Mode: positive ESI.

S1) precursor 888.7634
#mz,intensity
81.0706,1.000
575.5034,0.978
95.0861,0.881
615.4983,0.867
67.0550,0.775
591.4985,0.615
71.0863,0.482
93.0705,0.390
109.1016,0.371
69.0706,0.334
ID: Tentative composition C55H102NO7+. It comes off at 12.0 min.

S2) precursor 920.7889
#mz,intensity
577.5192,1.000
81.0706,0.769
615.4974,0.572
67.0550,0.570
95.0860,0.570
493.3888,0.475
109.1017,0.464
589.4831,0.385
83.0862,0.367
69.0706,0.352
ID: Tentative composition C56H106NO8+. It comes off at 12.0 min.

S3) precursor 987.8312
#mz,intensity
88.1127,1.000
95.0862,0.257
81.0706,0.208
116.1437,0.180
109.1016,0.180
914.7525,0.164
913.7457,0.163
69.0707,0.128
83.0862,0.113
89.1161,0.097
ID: Tentative composition C60H111N2O8+. This ion alone may not settle the call. Confidence 0.67. It comes off at 12.0 min.

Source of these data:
Organism: Homo sapiens
Sample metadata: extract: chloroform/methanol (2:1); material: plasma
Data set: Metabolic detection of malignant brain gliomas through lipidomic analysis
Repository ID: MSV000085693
